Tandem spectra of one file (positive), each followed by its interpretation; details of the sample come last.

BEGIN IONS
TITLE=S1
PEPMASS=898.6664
146.982 9
163.145 5
184.072 100
201.122 4
399.245 5
603.354 6
623.499 5
693.626 4
715.616 6
836.576 6
839.584 6 C51H84O7P+ (C3H9N lost)
840.009 4
840.601 9
895.648 4
END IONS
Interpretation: Tentative composition C54H93NO7P+. Confidence 0.64. Observed at 9.5 min.

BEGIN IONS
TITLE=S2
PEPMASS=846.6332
184.072 100
185.079 4 C9H13O4+
787.558 6 C47H80O7P+ (C3H9N lost)
790.573 4 C46H81NO7P+ (C4H8 lost)
846.636 13 C50H89NO7P+ (precursor)
END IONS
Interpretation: A weak lead: PC O-42:7, C50H88NO7P, [M+H]+. This scan alone may not settle the call. Confidence 0.65. Observed at 9.8 min.

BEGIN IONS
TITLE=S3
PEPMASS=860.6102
108.085 4
125.000 4
184.072 100
185.076 21
264.268 10 C18H34N+
500.486 5
518.493 19
519.489 7
603.535 5
856.696 5
858.732 5
END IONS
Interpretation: Likely the lipid PC 42:7 (C50H86NO8P, [M+H]+). Confidence 0.75. Observed at 9.9 min.

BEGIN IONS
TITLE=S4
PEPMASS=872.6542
86.094 4
95.084 5
145.019 4
184.073 100
492.382 5
611.535 9
691.604 7
813.585 5
814.587 7
815.598 9
817.608 4 C49H86O7P+ (CH6NNa lost)
870.619 6
872.642 12 C50H92NNaO7P+ (precursor)
END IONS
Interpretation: Tentative composition C50H92NNaO7P+. Another ion of the same compound would help confirm this. Confidence 0.83. Observed at 9.9 min.

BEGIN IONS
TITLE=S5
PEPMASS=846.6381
184.072 100
185.073 4
641.596 5
787.553 5 C47H80O7P+ (C3H9N lost)
788.589 5 C47H83NO6P+ (C3H6O lost)
789.580 5
844.620 6
846.631 20 C50H89NO7P+ (precursor)
END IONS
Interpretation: A weak lead: PC O-42:7, C50H88NO7P, [M+H]+. This scan alone may not settle the call. Confidence 0.67. Observed at 9.9 min.

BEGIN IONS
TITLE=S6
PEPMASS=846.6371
146.980 5
184.072 100
186.092 4
787.558 16 C47H80O7P+ (C3H9N lost)
788.579 9
789.580 13
842.595 5
846.626 24 C50H89NO7P+ (precursor)
END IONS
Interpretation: A weak lead: PC O-42:7, C50H88NO7P, [M+H]+. This scan alone may not settle the call. Confidence 0.69. Observed at 10.0 min.

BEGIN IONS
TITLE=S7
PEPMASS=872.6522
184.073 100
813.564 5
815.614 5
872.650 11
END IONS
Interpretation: Tentative composition C50H92NNaO7P+. Another ion of the same compound would help confirm this. Confidence 0.73. Observed at 10.0 min.

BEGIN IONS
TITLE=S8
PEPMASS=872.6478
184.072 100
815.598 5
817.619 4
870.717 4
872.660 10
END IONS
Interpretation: Tentative composition C50H92NNaO7P+. Another ion of the same compound would help confirm this. Confidence 0.81. Observed at 10.0 min.

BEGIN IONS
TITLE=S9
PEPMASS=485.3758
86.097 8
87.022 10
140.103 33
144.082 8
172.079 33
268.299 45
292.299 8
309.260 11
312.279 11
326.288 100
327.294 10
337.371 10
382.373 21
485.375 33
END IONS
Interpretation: The ion is C27H53N2O3S+. This scan alone may not settle the call. Observed at 10.0 min.

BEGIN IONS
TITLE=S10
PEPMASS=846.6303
184.072 100
185.074 12
787.555 15 C47H80O7P+ (C3H9N lost)
788.562 8
789.568 8
790.579 6
846.629 12 C50H89NO7P+ (precursor)
END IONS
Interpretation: A weak lead: PC O-42:7, C50H88NO7P, [M+H]+. This scan alone may not settle the call. Confidence 0.64. Observed at 10.0 min.

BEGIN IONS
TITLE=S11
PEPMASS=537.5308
137.133 4
226.167 5
281.298 5
282.278 100 C18H36NO+
283.280 25
299.301 13
300.307 5
END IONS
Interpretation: Ion C34H69N2O2+, likely [M+H]+ of C34H68N2O2; structure open. This scan alone may not settle the call. Confidence 0.79. Observed at 10.0 min.
Candidates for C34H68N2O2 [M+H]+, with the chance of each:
  N-[2-(hexadecanoylamino)ethyl]hexadecanamide, CCCCCCCCCCCCCCCC(=O)NCCNC(=O)CCCCCCCCCCCCCCC, p=45%
  something else, p=55%

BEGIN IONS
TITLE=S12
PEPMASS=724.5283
135.115 8 C10H15+
146.981 6
184.073 100
185.075 20
203.183 9
266.284 7
279.267 13 C19H35O+
337.273 33 C21H37O3+
361.273 72
362.274 23
364.259 28 C18H39NO4P+
583.509 9
587.535 7 C39H71O3+
720.591 8
END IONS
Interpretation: The ion is C41H75NO7P+. Likely class: Glycerophospholipids. Confidence 0.94. Observed at 10.3 min.

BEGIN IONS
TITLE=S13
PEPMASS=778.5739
146.981 33
184.072 100
185.076 8
361.274 10 C26H35N+•
387.286 12 C25H39O3+
389.303 9 C25H41O3+
575.499 5 C37H67O4+
577.518 10
597.483 19
599.502 18
721.478 22
722.483 8
723.491 17
775.637 6
END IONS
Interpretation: Tentative composition C45H81NO7P+. Observed at 10.4 min.

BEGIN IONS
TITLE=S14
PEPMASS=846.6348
184.071 100
265.985 4
355.063 4
496.294 4
643.604 5
664.460 6
783.564 5 C48H80O6P+ (C2H9NO lost)
787.563 12
788.580 8
791.581 7
846.640 15 C50H89NO7P+ (precursor)
END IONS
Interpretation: Tentative composition C50H89NO7P+. This scan alone may not settle the call. Confidence 0.75. Observed at 10.5 min.

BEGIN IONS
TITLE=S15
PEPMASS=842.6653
104.015 8
117.089 8
146.979 17
164.993 5 C4H6O5P+
184.072 100
389.364 6
498.259 6
503.393 5
737.502 6
780.536 5
780.607 5
781.500 6
840.601 6
840.779 5
END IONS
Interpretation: Ion C48H93NO8P+, likely [M+H]+ of C48H92NO8P; structure open. Likely class: Glycerophospholipids. This scan alone may not settle the call. Confidence 0.90. Observed at 10.5 min.

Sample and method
Source: Homo sapiens
MS platform: maXis
Material: sputum
Extract: ethyl acetate and methanol
Clinical group: cystic fibrosis
Method: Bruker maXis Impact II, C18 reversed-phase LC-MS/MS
Dataset: Longitudinal CF Sputum Samples
